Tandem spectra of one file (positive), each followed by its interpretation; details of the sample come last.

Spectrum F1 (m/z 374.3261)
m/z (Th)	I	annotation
67.055	37.60	C5H7+
69.070	24.72	C5H9+
79.054	17.63	C6H7+
81.070	49.90	C6H9+
83.086	22.20	C6H11+
93.070	26.78	C7H9+
95.086	47.19	C7H11+
99.080	19.46	C6H11O+
107.085	24.46	C8H11+
109.101	20.58	C8H13+
125.096	21.19	C8H13O+
171.138	17.24	C10H19O2+
173.117	23.91	C9H17O3+
193.122	16.70	C12H17O2+
203.128	26.15	C10H19O4+
225.149	17.76
239.128	28.54
279.232	24.27	C18H31O2+ (loss of C3H13NO2)
307.225	17.20
331.135	26.81
333.150	100.00
351.162	32.64
Interpretation: Likely formula C21H40O4 ([M+NH4]+, ion C21H44NO4+). A better scan would help confirm this. Estimated probability 0.87. Retention 262 s.

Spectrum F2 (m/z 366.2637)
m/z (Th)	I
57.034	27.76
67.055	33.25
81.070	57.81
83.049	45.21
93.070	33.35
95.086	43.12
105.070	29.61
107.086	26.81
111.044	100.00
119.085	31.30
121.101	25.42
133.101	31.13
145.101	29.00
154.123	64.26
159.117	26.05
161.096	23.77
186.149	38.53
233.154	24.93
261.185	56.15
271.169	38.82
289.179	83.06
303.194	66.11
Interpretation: Tentative formulas, best first: C21H36NO4+ (100% of fragment height). Under C21H36NO4+: fragment formulas: 303.194 C19H27O3+, 289.179 C18H25O3+, 271.169 C18H23O2+, 261.185 C17H25O2+, 233.154 C15H21O2+, 186.149 C10H20NO2+, 161.096 C11H13O+, 159.117 C12H15+, 154.123 C9H16NO+, 145.101 C11H13+, 133.101 C10H13+, 121.101 C9H13+, 119.085 C9H11+, 111.044 C6H7O2+, 107.086 C8H11+, 105.070 C8H9+, 95.086 C7H11+, 93.070 C7H9+, 83.049 C5H7O+, 81.070 C6H9+, 67.055 C5H7+, 57.034 C3H5O+. Retention 260 s.

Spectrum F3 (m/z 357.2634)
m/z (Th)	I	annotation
67.054	28.47	C5H7+
69.070	27.95	C5H9+
71.086	20.65	C5H11+
79.054	14.29	C6H7+
81.070	23.01	C6H9+
93.070	18.71	C7H9+
95.085	17.81	C7H11+
99.080	24.37	C6H11O+
109.101	47.02	C8H13+
111.081	13.20	C7H11O+
125.096	20.43	C8H13O+
137.096	15.04	C9H13O+
139.112	23.12	C9H15O+
151.112	15.45	C10H15O+
153.091	14.22	C9H13O2+
155.107	30.66	C9H15O2+
171.138	75.63	C10H19O2+
173.117	63.57	C9H17O3+
285.039	100.00
293.211	13.76	C18H29O3+ (loss of C2H8O2)
303.049	25.44
339.049	32.69
Interpretation: Ion formula probably C20H37O5+. Another ion of the same compound would help confirm this. Estimated probability 0.85. Retention 260 s.

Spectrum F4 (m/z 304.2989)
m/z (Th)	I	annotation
58.066	17.72	C3H8N+
91.054	49.78	C7H7+
212.237	25.61	C14H30N+ (loss of C7H8)
213.240	2.28
304.299	100.00	C21H38N+ precursor
Interpretation: Tentatively Benzododecinium, CCCCCCCCCCCC[N+](C)(C)Cc1ccccc1 or a related isomer (C21H38N, [M]+). Class: Benzene and substituted derivatives. Estimated probability 0.70. Retention 256 s.
Ranked candidates for C21H38N [M]+: Benzododecinium, CCCCCCCCCCCC[N+](C)(C)Cc1ccccc1 (70%); none of these (30%)

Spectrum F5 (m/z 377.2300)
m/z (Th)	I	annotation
67.055	10.36	C5H7+
81.070	9.56	C6H9+
83.086	5.15	C6H11+
93.070	7.40	C7H9+
95.085	7.27	C7H11+
97.101	4.84	C7H13+
99.080	4.67	C6H11O+
107.086	7.20	C8H11+
109.101	14.42	C8H13+
119.085	5.28	C9H11+
125.096	7.92	C8H13O+
133.101	5.45	C10H13+
147.117	4.36	C11H15+
149.132	5.10	C11H17+
155.107	8.11	C9H15O2+
159.117	5.82	C12H15+
173.118	19.92	C9H17O3+
187.133	12.74	C10H19O3+
203.128	5.89	C10H19O4+
277.216	8.61	C18H29O2+
279.157	6.35
377.230	100.00	C22H33O5+ precursor
Interpretation: Ion formula probably C22H33O5+. A better scan would help confirm this. Estimated probability 0.83. Retention 248 s.

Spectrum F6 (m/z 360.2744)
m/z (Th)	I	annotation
67.054	80.42	C5H7+
71.086	35.42	C5H11+
79.054	31.32	C6H7+
81.070	88.33	C6H9+
83.086	40.50	C6H11+
93.070	46.53	C7H9+
95.085	99.76	C7H11+
97.101	40.65	C7H13+
99.080	35.99	C6H11O+
107.086	55.57	C8H11+
109.101	92.87	C8H13+
119.086	31.08	C9H11+
121.101	56.45	C9H13+
125.096	45.85	C8H13O+
133.101	49.68	C10H13+
135.117	31.91	C10H15+
139.112	65.09	C9H15O+
149.096	31.47	C10H13O+
173.117	60.25	C9H17O3+
193.123	42.60	C12H17O2+
279.232	73.58	C18H31O2+ (loss of CH7NO3)
343.188	100.00
Interpretation: The ion is C19H38NO5+. Class: Fatty Acyls. Estimated probability 1.00. Retention 257 s.

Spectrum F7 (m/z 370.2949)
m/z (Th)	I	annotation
67.055	25.90	C5H7+
69.070	29.00	C5H9+
81.070	93.21	C6H9+
89.060	42.33
93.070	27.91	C7H9+
95.085	38.55	C7H11+
97.065	21.31	C6H9O+
107.086	27.56	C8H11+
109.065	100.00	C7H9O+
109.101	26.73	C8H13+
111.081	45.80	C7H11O+
119.085	32.74	C9H11+
121.101	24.67	C9H13+
133.086	26.20
133.101	24.57	C10H13+
137.096	30.13	C9H13O+
179.143	24.40	C12H19O+
187.133	27.47	C10H19O3+
201.149	33.67	C11H21O3+
221.154	53.42
275.200	68.41	C18H27O2+ (loss of C3H13NO2)
307.227	49.78	C19H31O3+ (loss of C2H9NO)
Interpretation: Likely formula C21H36O4 ([M+NH4]+, ion C21H40NO4+). Estimated probability 0.85. Retention 260 s.

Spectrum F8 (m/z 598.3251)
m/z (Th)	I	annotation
67.054	27.34	C5H7+
69.070	11.74	C5H9+
81.070	52.20	C6H9+
83.086	16.60	C6H11+
93.070	14.78	C7H9+
95.086	55.81	C7H11+
97.101	14.11	C7H13+
109.101	41.06	C8H13+
121.101	23.14	C9H13+
123.117	25.29	C9H15+
133.101	16.28	C10H13+
135.117	17.14	C10H15+
137.132	13.37	C10H17+
147.117	13.29	C11H15+
149.132	16.94	C11H17+
161.132	20.69	C12H17+
163.148	17.60	C12H19+
165.164	14.59	C12H21+
175.148	17.11	C13H19+
245.226	87.35	C18H29+
263.237	100.00	C18H31O+
337.273	48.75	C21H37O3+
Interpretation: A weak lead: SQMG 18:2, C27H48O11S, [M+NH4]+. Estimated probability 0.57. Retention 253 s.

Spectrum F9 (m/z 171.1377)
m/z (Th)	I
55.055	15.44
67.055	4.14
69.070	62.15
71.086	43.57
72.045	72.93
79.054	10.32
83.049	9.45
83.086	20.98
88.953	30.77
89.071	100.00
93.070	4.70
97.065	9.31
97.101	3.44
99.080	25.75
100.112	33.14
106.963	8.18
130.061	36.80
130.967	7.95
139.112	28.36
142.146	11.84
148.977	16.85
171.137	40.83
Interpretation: Likely formula C10H18O2 ([M+H]+, ion C10H19O2+). Retention 260 s.

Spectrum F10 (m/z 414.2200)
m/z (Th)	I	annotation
67.054	37.18	C5H7+
69.070	43.24	C5H9+
81.070	48.36	C6H9+
83.086	39.38	C6H11+
93.070	56.05	C7H9+
95.085	46.26	C7H11+
107.085	44.36	C8H11+
109.065	43.04	C7H9O+
111.080	42.80	C7H11O+
119.085	40.04	C9H11+
133.101	42.87	C10H13+
147.057	95.51
147.117	60.89	C11H15+
159.117	37.18	C12H15+
171.117	37.35	C13H15+
173.132	37.74	C13H17+
189.127	38.28	C13H17O+
257.189	46.88	C18H25O+
275.200	100.00	C18H27O2+
289.215	61.18	C19H29O2+
307.226	42.24	C17H29N3O2+•
311.176	36.91	C19H23N2O2+
Interpretation: Ion formula probably C23H32N3O2S+. Estimated probability 0.69. Retention 255 s.

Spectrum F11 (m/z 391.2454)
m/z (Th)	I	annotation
57.070	5.84	C4H9+
71.086	7.47	C5H11+
81.070	1.70
149.023	48.22	C8H5O3+
167.034	4.90	C8H7O4+
391.246	100.00	C21H36NaO5+ precursor
Interpretation: Likely formula C21H36O5 ([M+Na]+, ion C21H36NaO5+). A better scan would help confirm this. Estimated probability 0.87. Retention 248 s.

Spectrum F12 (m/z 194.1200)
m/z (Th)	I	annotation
58.066	15.26	C3H8N+
81.034	4.35	C5H5O+
81.070	2.31	C6H9+
89.060	7.76
93.070	2.20	C7H9+
95.049	4.28	C6H7O+ (loss of C5H9NO)
107.049	2.69	C7H7O+ (loss of C4H9NO)
133.086	2.14
135.044	52.64	C8H7O2+ (loss of C3H9N)
149.060	1.74
167.070	1.62
194.117	100.00	C11H16NO2+ precursor
Interpretation: Likely formula C11H15NO2 ([M+H]+, ion C11H16NO2+). Estimated probability 0.81. Retention 258 s.
Ranked candidates for C11H15NO2 [M+H]+: Butyl 4-aminobenzoate, CCCCOC(=O)c1ccc(N)cc1 (20%); pentyl pyridine-4-carboxylate, CCCCCOC(=O)c1ccncc1 (4%); none of these (76%)

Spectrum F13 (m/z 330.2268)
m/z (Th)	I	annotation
57.070	21.12	C4H9+
67.055	39.72	C5H7+
69.070	34.40	C5H9+
81.070	53.37	C6H9+
83.086	32.93	C6H11+
91.054	18.07	C7H7+
93.070	34.59	C7H9+
95.085	49.02	C7H11+
105.070	23.58	C8H9+
107.085	35.55	C8H11+
109.101	37.89	C8H13+
119.085	23.18	C9H11+
121.101	43.55	C9H13+
123.117	22.74	C9H15+
125.096	24.44	C8H13O+
133.101	38.50	C10H13+
135.117	21.24	C10H15+
137.060	49.34	C8H9O2+
249.148	61.62	C15H21O3+ (loss of C2H11NO2)
267.159	100.00	C15H23O4+ (loss of C2H9NO)
276.204	25.61
294.214	21.74
Interpretation: Ion formula probably C17H32NO5+. Estimated probability 0.79. Retention 255 s.

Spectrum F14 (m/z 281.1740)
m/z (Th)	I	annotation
79.054	4.47	C6H7+
81.070	8.31	C6H9+
95.086	4.27	C7H11+
107.085	12.96	C8H11+
109.065	3.69
109.101	3.36
111.044	9.67	C6H7O2+
119.085	4.26	C9H11+
125.060	4.82	C7H9O2+
133.065	7.92	C9H9O+
135.080	3.75
137.060	100.00	C8H9O2+
138.063	3.22
151.075	3.94
175.148	7.00	C13H19+
185.132	8.60	C14H17+ (loss of C2H8O4)
203.143	11.94	C14H19O+ (loss of C2H6O3)
213.127	8.51	C15H17O+ (loss of CH8O3)
221.154	7.92	C14H21O2+ (loss of C2H4O2)
231.138	6.29	C15H19O2+ (loss of CH6O2)
249.148	33.40	C15H21O3+ (loss of CH4O)
267.158	39.01	C15H23O4+ (loss of CH2)
Interpretation: Likely formula C16H24O4 ([M+H]+, ion C16H25O4+). Estimated probability 0.86. Retention 253 s.

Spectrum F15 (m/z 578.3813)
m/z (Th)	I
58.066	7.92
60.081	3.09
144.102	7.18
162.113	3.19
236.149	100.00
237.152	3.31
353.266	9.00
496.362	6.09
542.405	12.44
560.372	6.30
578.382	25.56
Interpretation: Tentative formulas, best first: C31H52N3O7+ (86% of fragment height). Precursor loses HCl to 542.405. Fragments with one fitting formula: 58.066 C3H8N+. Retention 261 s.

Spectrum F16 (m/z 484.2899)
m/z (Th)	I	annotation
55.055	3.03
57.034	6.49	C3H5O+
67.055	11.73	C5H7+
79.054	21.69	C6H7+
81.070	11.85	C6H9+
83.086	3.41
91.054	5.13	C7H7+
93.070	24.56	C7H9+
95.085	11.86	C7H11+
103.039	7.49	C4H7O3+
105.070	3.92
107.085	6.23	C8H11+
109.101	4.97	C8H13+
119.085	5.09	C9H11+
121.101	22.00	C9H13+
131.085	3.52
133.101	5.34	C10H13+
135.117	4.73	C10H15+
145.101	3.54
159.117	3.29
335.221	100.00	C20H31O4+
336.224	8.73
Interpretation: Likely formula C25H38O8 ([M+NH4]+, ion C25H42NO8+). Estimated probability 0.77. Retention 253 s.

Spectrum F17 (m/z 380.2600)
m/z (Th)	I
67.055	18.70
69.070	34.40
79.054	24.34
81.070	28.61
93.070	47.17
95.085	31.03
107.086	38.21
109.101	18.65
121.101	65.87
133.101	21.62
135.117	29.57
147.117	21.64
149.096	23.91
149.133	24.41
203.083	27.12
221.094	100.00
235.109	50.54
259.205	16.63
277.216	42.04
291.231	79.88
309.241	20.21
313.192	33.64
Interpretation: Fragments with one fitting formula: 149.133 C11H17+, 147.117 C11H15+, 135.117 C10H15+, 133.101 C10H13+, 121.101 C9H13+, 109.101 C8H13+, 107.086 C8H11+, 95.085 C7H11+, 93.070 C7H9+, 81.070 C6H9+, 79.054 C6H7+, 69.070 C5H9+, 67.055 C5H7+. Retention 254 s.

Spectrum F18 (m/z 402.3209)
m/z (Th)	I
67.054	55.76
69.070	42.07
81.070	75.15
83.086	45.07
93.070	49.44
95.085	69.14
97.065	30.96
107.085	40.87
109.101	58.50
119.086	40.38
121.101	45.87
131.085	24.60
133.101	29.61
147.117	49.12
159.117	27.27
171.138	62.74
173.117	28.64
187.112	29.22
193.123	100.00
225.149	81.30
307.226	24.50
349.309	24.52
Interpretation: Tentative formulas, best first: C22H44NO5+ (93% of fragment height). Under C22H44NO5+: peaks explained: 307.226 C19H31O3+, 193.123 C12H17O2+, 187.112 C13H15O+, 173.117 C9H17O3+, 171.138 C10H19O2+, 159.117 C12H15+, 147.117 C11H15+, 133.101 C10H13+, 131.085 C10H11+, 121.101 C9H13+, 119.086 C9H11+, 109.101 C8H13+, 107.085 C8H11+, 97.065 C6H9O+, 95.085 C7H11+, 93.070 C7H9+, 83.086 C6H11+, 81.070 C6H9+, 69.070 C5H9+, 67.054 C5H7+. Retention 258 s.

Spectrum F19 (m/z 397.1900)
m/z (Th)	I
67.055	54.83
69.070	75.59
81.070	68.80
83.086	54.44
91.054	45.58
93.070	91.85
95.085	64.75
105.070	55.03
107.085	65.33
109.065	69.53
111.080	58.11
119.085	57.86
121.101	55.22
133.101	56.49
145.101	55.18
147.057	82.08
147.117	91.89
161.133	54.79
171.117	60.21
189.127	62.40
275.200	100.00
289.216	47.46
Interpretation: Tentative formulas, best first: C25H30ClO2+ (100% of fragment height). Fragments with one fitting formula: 171.117 C13H15+, 161.133 C12H17+, 147.117 C11H15+, 145.101 C11H13+, 133.101 C10H13+, 121.101 C9H13+, 119.085 C9H11+, 107.085 C8H11+, 105.070 C8H9+, 95.085 C7H11+, 93.070 C7H9+, 91.054 C7H7+, 83.086 C6H11+, 81.070 C6H9+, 69.070 C5H9+, 67.055 C5H7+. Commonly read as 91.054 (benzyl or tropylium), though other structures fit. Retention 256 s.

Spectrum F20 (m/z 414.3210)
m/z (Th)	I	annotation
69.070	43.82	C5H9+
81.070	41.11	C6H9+
93.070	45.85	C7H9+
95.085	50.78	C7H11+
105.070	33.89	C8H9+
107.085	40.31	C8H11+
109.065	44.31	C7H9O+
119.085	39.99	C9H11+
121.101	40.33	C9H13+
133.041	37.67
147.057	54.98
147.117	59.42	C11H15+
159.117	35.40	C12H15+
161.132	39.77	C12H17+
171.117	42.19	C13H15+
173.132	34.72	C13H17+
189.127	46.70	C13H17O+
257.190	43.16
275.200	100.00
289.216	60.25
307.226	41.77
311.176	34.11
Interpretation: Likely formula C23H40O5 ([M+NH4]+, ion C23H44NO5+). A better scan would help confirm this. Estimated probability 0.91. Retention 254 s.
Ranked candidates for C23H40O5 [M+NH4]+: Pimilprost, CCCCC(C)CC(O)C=CC1C(O)CC2CC(CCOCC(=O)OC)CC21 (12%); CCCCC(C)CC(O)C=CC1C(O)CC(=O)C1CCCCCCC(=O)OC (3%); none of these (85%)

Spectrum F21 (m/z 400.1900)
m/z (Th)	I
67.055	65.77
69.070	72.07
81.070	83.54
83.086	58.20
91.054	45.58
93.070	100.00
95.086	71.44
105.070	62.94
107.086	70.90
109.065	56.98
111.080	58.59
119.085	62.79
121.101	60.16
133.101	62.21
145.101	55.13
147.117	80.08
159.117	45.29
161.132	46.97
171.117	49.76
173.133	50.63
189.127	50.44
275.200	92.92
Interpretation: Fragments with one fitting formula: 173.133 C13H17+, 171.117 C13H15+, 161.132 C12H17+, 159.117 C12H15+, 147.117 C11H15+, 145.101 C11H13+, 133.101 C10H13+, 121.101 C9H13+, 119.085 C9H11+, 107.086 C8H11+, 105.070 C8H9+, 95.086 C7H11+, 93.070 C7H9+, 91.054 C7H7+, 83.086 C6H11+, 81.070 C6H9+, 69.070 C5H9+, 67.055 C5H7+. Commonly read as 91.054 (benzyl or tropylium), though other structures fit. Retention 257 s.

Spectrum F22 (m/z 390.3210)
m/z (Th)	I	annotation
57.070	14.00	C4H9+
67.055	25.05	C5H7+
69.070	11.47	C5H9+
71.086	28.66	C5H11+
81.070	38.01	C6H9+
85.065	23.23	C5H9O+
93.070	15.89	C7H9+
95.085	24.50	C7H11+
99.080	14.17	C6H11O+
107.085	14.36	C8H11+
109.101	27.03	C8H13+
125.096	16.89	C8H13O+
135.117	16.75	C10H15+
149.023	100.00
149.132	11.76	C11H17+
155.106	15.05	C9H15O2+
159.117	12.77	C12H15+
173.117	40.11	C9H17O3+
187.133	23.52	C10H19O3+
203.128	15.86	C10H19O4+
255.195	25.07
277.216	20.06	C18H29O2+
Interpretation: Likely formula C21H40O5 ([M+NH4]+, ion C21H44NO5+). Class: Fatty Acyls. Estimated probability 0.91. Retention 257 s.

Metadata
Source given for the study: environmental samples
Instrument: Q Exactive
Study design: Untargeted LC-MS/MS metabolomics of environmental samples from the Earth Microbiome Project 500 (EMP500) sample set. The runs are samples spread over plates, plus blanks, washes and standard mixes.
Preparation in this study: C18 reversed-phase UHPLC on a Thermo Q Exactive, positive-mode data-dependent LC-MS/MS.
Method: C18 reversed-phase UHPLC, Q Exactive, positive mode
Study: EMP 500 Metabolomics
Tags: EMP500, Earth Microbiome Project, Metabolomics
Accession: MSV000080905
